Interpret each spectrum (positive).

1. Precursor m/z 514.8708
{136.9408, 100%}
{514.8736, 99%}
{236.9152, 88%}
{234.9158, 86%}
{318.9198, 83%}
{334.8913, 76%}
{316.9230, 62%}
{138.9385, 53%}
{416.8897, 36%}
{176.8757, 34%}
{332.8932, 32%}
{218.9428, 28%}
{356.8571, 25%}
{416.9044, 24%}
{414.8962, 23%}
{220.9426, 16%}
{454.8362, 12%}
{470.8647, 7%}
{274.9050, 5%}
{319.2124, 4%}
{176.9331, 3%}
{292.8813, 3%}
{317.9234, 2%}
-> Likely inorganic or metal-containing ion. Confidence 0.80. It comes off at 27 s.

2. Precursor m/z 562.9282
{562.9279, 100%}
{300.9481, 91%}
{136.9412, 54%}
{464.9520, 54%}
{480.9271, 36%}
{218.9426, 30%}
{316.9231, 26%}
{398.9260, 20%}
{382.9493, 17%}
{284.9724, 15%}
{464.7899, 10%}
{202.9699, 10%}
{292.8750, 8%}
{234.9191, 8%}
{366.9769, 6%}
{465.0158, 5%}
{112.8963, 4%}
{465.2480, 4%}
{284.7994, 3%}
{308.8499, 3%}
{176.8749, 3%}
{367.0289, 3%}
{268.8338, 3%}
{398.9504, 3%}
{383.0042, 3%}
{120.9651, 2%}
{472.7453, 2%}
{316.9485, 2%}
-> Likely inorganic or metal-containing ion. Confidence 0.80. It comes off at 27 s.

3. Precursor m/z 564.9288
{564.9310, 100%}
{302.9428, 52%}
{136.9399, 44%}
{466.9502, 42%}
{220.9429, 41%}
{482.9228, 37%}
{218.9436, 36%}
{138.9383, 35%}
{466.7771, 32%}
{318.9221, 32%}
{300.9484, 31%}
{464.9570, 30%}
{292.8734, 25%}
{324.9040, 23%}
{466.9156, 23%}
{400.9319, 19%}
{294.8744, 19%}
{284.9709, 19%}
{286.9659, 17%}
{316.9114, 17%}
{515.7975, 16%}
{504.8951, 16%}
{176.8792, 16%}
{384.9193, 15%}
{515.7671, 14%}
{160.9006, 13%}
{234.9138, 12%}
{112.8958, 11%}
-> Likely inorganic or metal-containing ion. Confidence 0.80. It comes off at 28 s.

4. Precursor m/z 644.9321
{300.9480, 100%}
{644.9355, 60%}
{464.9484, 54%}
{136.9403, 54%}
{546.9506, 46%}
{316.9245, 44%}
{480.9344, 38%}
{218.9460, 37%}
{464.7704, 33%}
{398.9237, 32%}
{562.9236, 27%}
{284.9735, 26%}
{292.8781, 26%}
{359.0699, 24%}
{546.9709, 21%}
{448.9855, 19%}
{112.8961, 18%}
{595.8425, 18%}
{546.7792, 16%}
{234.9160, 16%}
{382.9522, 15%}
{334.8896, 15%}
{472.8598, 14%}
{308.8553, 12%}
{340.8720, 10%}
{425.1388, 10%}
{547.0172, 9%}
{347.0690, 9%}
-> Likely inorganic or metal-containing ion. Confidence 0.80. It comes off at 28 s.

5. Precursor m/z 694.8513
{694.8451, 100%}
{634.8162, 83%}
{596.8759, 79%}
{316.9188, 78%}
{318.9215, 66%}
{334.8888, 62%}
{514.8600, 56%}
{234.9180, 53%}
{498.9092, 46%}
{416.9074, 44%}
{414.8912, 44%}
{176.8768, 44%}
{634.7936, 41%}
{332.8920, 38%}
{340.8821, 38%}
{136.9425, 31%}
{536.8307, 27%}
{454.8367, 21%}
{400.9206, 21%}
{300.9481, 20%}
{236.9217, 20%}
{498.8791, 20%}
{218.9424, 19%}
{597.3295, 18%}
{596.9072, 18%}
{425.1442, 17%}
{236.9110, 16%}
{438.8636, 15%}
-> Likely inorganic or metal-containing ion. A better scan would help confirm this. Confidence 0.78. It comes off at 28 s.

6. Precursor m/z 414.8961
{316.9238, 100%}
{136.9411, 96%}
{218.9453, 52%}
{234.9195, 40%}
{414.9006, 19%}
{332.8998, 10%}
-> Likely inorganic or metal-containing ion. Confidence 0.80. It comes off at 29 s.

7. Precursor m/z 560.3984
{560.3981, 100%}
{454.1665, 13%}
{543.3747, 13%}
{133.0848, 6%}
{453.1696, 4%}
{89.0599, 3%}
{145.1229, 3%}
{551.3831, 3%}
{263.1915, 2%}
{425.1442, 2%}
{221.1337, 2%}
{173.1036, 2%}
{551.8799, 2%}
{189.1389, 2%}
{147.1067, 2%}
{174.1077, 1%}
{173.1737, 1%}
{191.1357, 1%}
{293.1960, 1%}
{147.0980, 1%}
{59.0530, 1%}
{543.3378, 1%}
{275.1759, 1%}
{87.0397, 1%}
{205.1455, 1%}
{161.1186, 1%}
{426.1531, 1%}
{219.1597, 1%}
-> Neutral losses: NH3 to 543.3747. By mass alone: 89.0599 C4H9O2+. Often a marker: 89.0599 (polyethylene glycol unit); isomers are possible. No formula scored well. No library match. It comes off at 34 s.

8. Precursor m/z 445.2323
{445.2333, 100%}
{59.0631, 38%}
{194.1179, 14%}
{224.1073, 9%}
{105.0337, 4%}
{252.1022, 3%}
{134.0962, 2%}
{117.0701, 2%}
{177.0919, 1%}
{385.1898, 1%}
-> Composition C24H33N2O6+; not identified further. Another ion of the same compound would help confirm this. It comes off at 34 s.

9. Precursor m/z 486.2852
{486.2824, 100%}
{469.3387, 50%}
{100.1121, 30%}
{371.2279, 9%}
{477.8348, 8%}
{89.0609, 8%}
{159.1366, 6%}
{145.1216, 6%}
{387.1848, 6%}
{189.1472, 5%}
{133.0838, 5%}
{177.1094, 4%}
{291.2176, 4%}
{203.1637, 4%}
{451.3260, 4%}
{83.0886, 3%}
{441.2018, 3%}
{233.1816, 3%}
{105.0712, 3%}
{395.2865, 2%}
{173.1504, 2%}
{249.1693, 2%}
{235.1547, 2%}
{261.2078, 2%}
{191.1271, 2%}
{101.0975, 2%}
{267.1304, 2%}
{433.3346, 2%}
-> By mass alone: 105.0712 C8H9+, 100.1121 C6H14N+, 89.0609 C4H9O2+. Often a marker: 89.0609 (polyethylene glycol unit); isomers are possible. No formula scored well. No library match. It comes off at 35 s.

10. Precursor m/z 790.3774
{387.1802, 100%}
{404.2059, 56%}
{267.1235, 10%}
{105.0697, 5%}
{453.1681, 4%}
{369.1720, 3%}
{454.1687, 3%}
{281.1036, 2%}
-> Tentative composition C44H56NO12+. Another ion of the same compound would help confirm this. Confidence 0.68. It comes off at 35 s.

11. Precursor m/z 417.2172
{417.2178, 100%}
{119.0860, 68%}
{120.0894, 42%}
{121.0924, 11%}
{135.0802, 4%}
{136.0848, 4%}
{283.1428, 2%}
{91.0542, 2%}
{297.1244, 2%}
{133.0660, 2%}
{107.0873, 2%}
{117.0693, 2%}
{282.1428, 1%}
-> By mass alone: 119.0860 C9H11+. Ranked ion formulas (unconfirmed): C23H30FN2O4+ (score 0.79, explains 86%); C26H29N2O3+ (score 0.21, explains 80%). Top candidate: [M+H]+ of C23H29FN2O4. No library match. It comes off at 40 s.

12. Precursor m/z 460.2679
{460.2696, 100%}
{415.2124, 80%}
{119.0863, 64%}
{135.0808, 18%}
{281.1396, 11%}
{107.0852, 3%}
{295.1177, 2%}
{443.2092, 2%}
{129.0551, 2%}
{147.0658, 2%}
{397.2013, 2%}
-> Neutral losses: C2H7N to 415.2124. Peaks explained: 415.2124 C24H31O6+, 119.0863 C9H11+. Tentative composition C26H38NO6+. Confidence 0.59. It comes off at 40 s.

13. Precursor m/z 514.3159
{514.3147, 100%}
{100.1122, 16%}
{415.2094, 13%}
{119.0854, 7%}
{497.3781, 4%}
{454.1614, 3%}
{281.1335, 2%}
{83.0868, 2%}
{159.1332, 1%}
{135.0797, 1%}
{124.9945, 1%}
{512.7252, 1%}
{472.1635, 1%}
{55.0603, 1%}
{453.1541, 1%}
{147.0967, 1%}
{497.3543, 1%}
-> By mass alone: 119.0854 C9H11+, 100.1122 C6H14N+, 83.0868 C6H11+. Ranked ion formulas (unconfirmed): C30H44NO6+ (score 0.26, explains 61%). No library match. It comes off at 41 s.

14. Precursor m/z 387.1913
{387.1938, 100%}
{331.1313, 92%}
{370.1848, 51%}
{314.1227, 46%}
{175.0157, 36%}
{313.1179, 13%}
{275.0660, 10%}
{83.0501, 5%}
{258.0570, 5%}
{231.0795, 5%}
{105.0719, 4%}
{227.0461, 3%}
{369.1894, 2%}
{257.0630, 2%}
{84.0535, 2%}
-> Neutral losses: C4H8 to 331.1313. By mass alone: 83.0501 C5H7O+. No formula scored well. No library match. It comes off at 47 s.

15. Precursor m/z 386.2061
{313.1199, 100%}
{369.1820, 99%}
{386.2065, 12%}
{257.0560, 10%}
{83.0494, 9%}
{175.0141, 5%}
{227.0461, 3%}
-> Neutral losses: NH3 to 369.1820. Main product ions: 369.1820 C19H30O5P+, 313.1199 C15H22O5P+, 257.0560 C11H14O5P+, 83.0494 C5H7O+. Tentative composition C19H33NO5P+. Confidence 0.57. It comes off at 50 s.

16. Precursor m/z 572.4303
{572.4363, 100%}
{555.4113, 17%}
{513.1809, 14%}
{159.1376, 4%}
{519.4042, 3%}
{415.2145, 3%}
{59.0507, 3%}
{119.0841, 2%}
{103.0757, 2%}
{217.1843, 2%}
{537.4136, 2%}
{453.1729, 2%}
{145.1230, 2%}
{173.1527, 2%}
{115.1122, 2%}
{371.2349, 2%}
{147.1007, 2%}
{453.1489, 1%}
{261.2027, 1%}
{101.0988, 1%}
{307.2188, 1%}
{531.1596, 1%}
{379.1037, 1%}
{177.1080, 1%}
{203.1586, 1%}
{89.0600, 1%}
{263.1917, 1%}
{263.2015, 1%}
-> By mass alone: 145.1230 C8H17O2+, 89.0600 C4H9O2+. No formula scored well. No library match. It comes off at 51 s.

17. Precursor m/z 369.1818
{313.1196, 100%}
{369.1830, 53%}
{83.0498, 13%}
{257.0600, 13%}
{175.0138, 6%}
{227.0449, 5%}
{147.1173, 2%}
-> Neutral losses: C4H8 to 313.1196. Fragment formulas: 313.1196 C17H17N2O4+, 227.0449 C12H7N2O3+, 83.0498 C5H7O+. Tentative composition C21H25N2O4+. Confidence 0.73. It comes off at 52 s.

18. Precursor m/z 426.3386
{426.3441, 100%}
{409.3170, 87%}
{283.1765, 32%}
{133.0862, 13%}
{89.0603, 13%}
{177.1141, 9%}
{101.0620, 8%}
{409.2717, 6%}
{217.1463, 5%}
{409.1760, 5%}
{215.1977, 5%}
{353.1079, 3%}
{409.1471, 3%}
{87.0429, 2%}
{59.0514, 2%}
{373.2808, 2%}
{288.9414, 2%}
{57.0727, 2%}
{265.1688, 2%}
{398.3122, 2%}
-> Fragments: 409.3170 C21H45O7+, 283.1765 C12H27O7+, 133.0862 C6H13O3+, 89.0603 C4H9O2+. C21H48NO7+; most likely C21H44O7 as [M+NH4]+. No structure assigned. Likely class: Organooxygen compounds. Confidence 0.88. It comes off at 55 s.
Possible structures for C21H44O7 [M+NH4]+ (probability): CCCCCCCCCOCCOCCOCCOCCOCCOCCO (0.45) | not listed (0.55)

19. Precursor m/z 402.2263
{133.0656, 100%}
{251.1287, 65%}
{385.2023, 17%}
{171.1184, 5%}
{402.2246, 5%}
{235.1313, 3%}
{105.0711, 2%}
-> Neutral losses: NH3 to 385.2023. Assigned ions: 385.2023 C23H29O5+, 251.1287 C14H19O4+, 133.0656 C9H9O+. Tentative composition C23H32NO5+. Confidence 0.67. It comes off at 57 s.

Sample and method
Organism or sample type: Homo sapiens
Study design: Serum from breast cancer patients was profiled by untargeted metabolomics and lipidomics before and after 3 months of aromatase inhibitor therapy. Half of the patients stopped treatment within 6 months because of arthralgia; the other half stayed on therapy for at least 24 months without significant arthralgia. The aim is to find the effects of therapy and profile changes linked to symptoms.
Run details: time: 3 months; material: serum; clinical group: stopped therapy within 6 months due to arthralgia; treatment: aromatase inhibitor therapy; method: positive mode
Data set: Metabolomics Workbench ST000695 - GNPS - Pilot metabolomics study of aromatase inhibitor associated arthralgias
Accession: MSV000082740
